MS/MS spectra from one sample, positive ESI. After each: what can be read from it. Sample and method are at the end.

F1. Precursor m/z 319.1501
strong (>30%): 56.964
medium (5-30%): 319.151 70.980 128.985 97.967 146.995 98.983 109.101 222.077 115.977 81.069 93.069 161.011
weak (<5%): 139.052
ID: Composition C16H24NaO5+; not identified further. This scan alone may not settle the call. Elutes at 12.9 min.

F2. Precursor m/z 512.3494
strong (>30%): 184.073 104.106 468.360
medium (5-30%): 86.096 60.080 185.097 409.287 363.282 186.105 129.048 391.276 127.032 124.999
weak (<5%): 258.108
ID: Low-mass fragments fit 104.106 C5H14NO+, 86.096 C5H12N+, 60.080 C3H10N+. Often a marker: 104.106 (choline); isomers are possible. No formula scored well. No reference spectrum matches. Elutes at 12.9 min.

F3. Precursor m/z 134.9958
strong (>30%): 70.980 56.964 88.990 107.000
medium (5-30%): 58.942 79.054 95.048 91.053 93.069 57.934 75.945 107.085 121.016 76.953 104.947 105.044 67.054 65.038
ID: Reads as calcium adduct ion (CaC2H7O4+). Elutes at 12.9 min.

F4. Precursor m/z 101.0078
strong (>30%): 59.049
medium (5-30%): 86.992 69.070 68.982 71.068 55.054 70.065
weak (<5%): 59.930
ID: Reads as magnesium adduct ion (MgC2H5O3+). This scan alone may not settle the call. Elutes at 12.9 min.

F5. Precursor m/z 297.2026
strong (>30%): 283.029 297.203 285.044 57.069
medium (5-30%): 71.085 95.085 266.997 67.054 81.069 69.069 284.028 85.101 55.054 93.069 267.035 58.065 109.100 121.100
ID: Ion C15H30NaO4+, likely [M+Na]+ of C15H30O4; structure open. Elutes at 12.9 min.

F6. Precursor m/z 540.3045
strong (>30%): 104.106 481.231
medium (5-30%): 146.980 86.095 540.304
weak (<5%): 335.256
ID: Ion C26H48NNaO7P+, likely [M+Na]+ of C26H48NO7P; structure open. Elutes at 12.9 min.
Fragment ions: m/z 86.095 C5H12N+ | m/z 104.106 C5H14NO+ | m/z 146.980 C2H5NaO4P+ | m/z 335.256 C21H35O3+ | m/z 481.231 C23H39NaO7P+ (C3H9N lost) | m/z 540.304 C26H48NNaO7P+ precursor

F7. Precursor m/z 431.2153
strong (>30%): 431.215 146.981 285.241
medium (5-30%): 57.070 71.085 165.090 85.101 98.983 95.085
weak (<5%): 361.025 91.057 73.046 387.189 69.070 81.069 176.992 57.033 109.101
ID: Low-mass fragments fit 165.090 C10H13O2+, 95.085 C7H11+, 85.101 C6H13+, 81.069 C6H9+, 71.085 C5H11+, 69.070 C5H9+, 57.070 C4H9+. No formula scored well. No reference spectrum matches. Elutes at 12.9 min.

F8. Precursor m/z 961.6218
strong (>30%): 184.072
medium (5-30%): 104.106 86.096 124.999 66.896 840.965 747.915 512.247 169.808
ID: Low-mass fragments fit 104.106 C5H14NO+, 86.096 C5H12N+. Often a marker: 104.106 (choline); isomers are possible. No formula scored well. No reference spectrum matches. Elutes at 12.9 min.

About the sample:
Organism: Homo sapiens
Mass spectrometer: Orbitrap Fusion Lumos
Sample: method: C18 HSS T3, positive mode; extract: cold ethanol protein precipitation; group: suite 1 material B; material: plasma (NIST RM 8231 suite)
Project: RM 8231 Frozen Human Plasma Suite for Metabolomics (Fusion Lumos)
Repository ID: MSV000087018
